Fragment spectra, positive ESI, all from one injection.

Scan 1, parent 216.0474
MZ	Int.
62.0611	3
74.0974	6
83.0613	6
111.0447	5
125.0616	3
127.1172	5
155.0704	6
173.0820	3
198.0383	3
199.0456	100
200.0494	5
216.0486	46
Unknown. Observed at 145 s.

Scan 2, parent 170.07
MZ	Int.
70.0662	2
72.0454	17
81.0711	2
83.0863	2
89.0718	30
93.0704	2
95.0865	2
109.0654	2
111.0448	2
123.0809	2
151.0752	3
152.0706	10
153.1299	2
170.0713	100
Fragments with one fitting formula: 93.0704 C7H9+, 89.0718 C3H9N2O+. Observed at 146 s.

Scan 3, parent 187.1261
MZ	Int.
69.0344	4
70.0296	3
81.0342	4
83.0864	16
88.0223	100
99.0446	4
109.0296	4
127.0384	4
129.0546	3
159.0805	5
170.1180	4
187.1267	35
Fragments with one fitting formula: 83.0864 C6H11+. Observed at 146 s.

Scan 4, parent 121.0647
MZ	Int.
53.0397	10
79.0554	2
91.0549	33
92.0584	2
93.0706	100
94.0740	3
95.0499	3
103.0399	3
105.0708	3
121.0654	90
Fragments with one fitting formula: 93.0706 C7H9+, 91.0549 C7H7+, 53.0397 C4H5+. Commonly read as 91.0549 (benzyl or tropylium), though other structures fit. Observed at 147 s.

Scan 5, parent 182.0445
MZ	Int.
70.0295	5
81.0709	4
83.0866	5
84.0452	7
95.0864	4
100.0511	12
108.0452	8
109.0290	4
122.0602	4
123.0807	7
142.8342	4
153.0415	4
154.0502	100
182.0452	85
Fragments with one fitting formula: 108.0452 C6H6NO+, 84.0452 C4H6NO+, 70.0295 C3H4NO+. Observed at 148 s.

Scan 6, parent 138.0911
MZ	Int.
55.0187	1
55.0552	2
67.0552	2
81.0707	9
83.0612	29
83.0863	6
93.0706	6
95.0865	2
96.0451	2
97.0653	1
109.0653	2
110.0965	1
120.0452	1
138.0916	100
Fragments with one fitting formula: 95.0865 C7H11+, 93.0706 C7H9+, 83.0863 C6H11+, 83.0612 C4H7N2+, 81.0707 C6H9+, 67.0552 C5H7+, 55.0552 C4H7+. Observed at 149 s.

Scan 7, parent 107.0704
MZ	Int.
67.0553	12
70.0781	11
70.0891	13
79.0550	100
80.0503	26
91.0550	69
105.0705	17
Unknown. Observed at 150 s.

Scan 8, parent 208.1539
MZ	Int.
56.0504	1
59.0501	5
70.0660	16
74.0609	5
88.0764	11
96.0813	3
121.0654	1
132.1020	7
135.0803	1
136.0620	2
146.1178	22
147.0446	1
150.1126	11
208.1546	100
Fragments with one fitting formula: 150.1126 C6H16NO3+, 88.0764 C4H10NO+, 74.0609 C3H8NO+, 59.0501 C3H7O+. Observed at 150 s.

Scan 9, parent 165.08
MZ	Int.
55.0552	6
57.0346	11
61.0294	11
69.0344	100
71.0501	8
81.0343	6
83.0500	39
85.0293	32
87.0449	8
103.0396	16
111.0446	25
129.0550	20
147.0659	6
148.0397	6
Fragments with one fitting formula: 71.0501 C4H7O+, 57.0346 C3H5O+, 55.0552 C4H7+. Observed at 151 s.

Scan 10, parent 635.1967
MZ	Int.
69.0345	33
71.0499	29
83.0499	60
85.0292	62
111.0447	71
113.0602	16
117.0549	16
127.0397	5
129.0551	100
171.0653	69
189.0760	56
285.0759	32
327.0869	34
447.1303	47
Fragments with one fitting formula: 117.0549 C5H9O3+, 85.0292 C4H5O2+, 83.0499 C5H7O+, 71.0499 C4H7O+, 69.0345 C4H5O+. Observed at 153 s.

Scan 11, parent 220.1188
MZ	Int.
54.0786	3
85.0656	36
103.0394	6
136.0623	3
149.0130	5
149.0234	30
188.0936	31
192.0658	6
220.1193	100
Fragments with one fitting formula: 103.0394 C4H7O3+, 85.0656 C5H9O+. Observed at 154 s.

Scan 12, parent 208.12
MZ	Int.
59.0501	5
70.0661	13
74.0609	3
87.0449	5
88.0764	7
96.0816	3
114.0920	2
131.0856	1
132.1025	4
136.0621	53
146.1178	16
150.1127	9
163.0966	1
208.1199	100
Fragments with one fitting formula: 150.1127 C6H16NO3+, 88.0764 C4H10NO+, 87.0449 C4H7O2+, 74.0609 C3H8NO+, 70.0661 C4H8N+, 59.0501 C3H7O+. Commonly read as 70.0661 (proline immonium), though other structures fit. Observed at 154 s.

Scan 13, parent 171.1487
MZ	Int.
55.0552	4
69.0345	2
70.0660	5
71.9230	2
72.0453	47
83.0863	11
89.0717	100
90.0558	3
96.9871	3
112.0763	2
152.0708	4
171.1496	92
Fragments with one fitting formula: 89.0717 C3H9N2O+, 83.0863 C6H11+, 72.0453 C3H6NO+. Observed at 155 s.

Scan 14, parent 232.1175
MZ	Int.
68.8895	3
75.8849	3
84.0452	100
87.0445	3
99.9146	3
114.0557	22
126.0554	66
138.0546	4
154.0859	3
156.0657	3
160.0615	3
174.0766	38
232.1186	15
Fragments with one fitting formula: 114.0557 C5H8NO2+, 84.0452 C4H6NO+. Commonly read as 84.0452 (glutamate or glutamine fragment), though other structures fit. Observed at 155 s.

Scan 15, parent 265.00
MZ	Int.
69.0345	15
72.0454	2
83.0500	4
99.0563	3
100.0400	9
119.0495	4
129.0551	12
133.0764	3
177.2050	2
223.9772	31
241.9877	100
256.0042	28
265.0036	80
Not annotated. Observed at 155 s.

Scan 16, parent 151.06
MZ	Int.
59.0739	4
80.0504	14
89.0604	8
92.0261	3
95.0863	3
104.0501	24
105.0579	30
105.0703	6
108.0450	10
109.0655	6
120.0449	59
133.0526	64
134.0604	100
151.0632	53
Fragments with one fitting formula: 105.0703 C8H9+, 89.0604 C4H9O2+. Observed at 157 s.

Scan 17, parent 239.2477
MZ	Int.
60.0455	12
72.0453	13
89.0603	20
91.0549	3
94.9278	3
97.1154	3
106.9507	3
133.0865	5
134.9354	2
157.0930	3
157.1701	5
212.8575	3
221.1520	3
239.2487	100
Fragments with one fitting formula: 157.1701 C9H21N2+. Observed at 157 s.

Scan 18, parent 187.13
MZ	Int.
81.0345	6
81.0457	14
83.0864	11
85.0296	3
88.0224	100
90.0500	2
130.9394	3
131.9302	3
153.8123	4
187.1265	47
Unassigned. Observed at 157 s.

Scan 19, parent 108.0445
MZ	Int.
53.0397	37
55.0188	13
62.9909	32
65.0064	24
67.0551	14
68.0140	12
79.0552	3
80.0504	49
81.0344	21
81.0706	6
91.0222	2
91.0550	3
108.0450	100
Fragments with one fitting formula: 81.0344 C5H5O+, 80.0504 C5H6N+, 68.0140 C3H2NO+, 55.0188 C3H3O+, 53.0397 C4H5+. Observed at 158 s.

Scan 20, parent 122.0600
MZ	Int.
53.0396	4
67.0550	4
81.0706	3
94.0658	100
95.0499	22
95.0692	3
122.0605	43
Fragments with one fitting formula: 95.0499 C6H7O+, 94.0658 C6H8N+. Observed at 159 s.

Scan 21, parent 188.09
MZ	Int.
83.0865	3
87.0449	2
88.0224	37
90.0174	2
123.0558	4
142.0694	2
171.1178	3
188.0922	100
No confident match or formula. Observed at 161 s.

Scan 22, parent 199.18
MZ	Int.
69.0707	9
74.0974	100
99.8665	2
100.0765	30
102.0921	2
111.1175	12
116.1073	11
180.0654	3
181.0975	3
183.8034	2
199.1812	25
Fragments with one fitting formula: 111.1175 C8H15+, 100.0765 C5H10NO+, 74.0974 C4H12N+, 69.0707 C5H9+. Observed at 163 s.

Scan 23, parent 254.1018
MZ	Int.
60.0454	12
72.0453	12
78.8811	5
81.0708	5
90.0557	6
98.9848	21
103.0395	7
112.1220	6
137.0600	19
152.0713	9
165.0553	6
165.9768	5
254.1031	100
Fragments with one fitting formula: 103.0395 C4H7O3+, 90.0557 C3H8NO2+, 81.0708 C6H9+, 72.0453 C3H6NO+, 60.0454 C2H6NO+. Observed at 164 s.

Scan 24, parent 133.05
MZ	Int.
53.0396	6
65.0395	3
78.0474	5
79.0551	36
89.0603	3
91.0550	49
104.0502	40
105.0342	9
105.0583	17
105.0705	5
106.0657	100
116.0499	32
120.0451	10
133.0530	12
Fragments with one fitting formula: 79.0551 C6H7+, 53.0396 C4H5+. Observed at 164 s.

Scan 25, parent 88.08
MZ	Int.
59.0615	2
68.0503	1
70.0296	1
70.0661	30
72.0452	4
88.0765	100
Unknown. Observed at 164 s.

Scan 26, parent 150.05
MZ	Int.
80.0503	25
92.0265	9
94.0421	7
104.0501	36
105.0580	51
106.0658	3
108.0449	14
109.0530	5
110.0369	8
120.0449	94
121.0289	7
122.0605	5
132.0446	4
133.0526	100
No confident match or formula. Observed at 164 s.

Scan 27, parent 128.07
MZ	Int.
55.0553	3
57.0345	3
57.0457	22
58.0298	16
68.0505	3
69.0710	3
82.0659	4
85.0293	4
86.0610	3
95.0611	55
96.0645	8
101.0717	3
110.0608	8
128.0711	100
Fragments with one fitting formula: 86.0610 C4H8NO+, 85.0293 C4H5O2+, 82.0659 C5H8N+, 68.0505 C4H6N+, 58.0298 C2H4NO+, 57.0457 C2H5N2+, 57.0345 C3H5O+. Observed at 168 s.

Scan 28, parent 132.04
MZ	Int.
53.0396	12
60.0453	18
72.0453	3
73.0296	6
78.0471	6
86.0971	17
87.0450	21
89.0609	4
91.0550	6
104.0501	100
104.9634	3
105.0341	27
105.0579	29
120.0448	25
Fragments with one fitting formula: 60.0453 C2H6NO+. Observed at 169 s.

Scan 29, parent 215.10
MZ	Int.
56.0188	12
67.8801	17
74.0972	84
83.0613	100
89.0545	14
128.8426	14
Fragments with one fitting formula: 74.0972 C4H12N+. Observed at 171 s.

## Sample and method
Species: Rhodospirillales_bacterium
Instrument: Q Exactive
Preparation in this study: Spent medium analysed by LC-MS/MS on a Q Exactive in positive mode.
Method: Q Exactive, positive mode, LC-MS/MS
Material: spent medium
Treatment: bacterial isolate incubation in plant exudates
Strain: URHD0017
Data set: Avena isolates exudates uptake
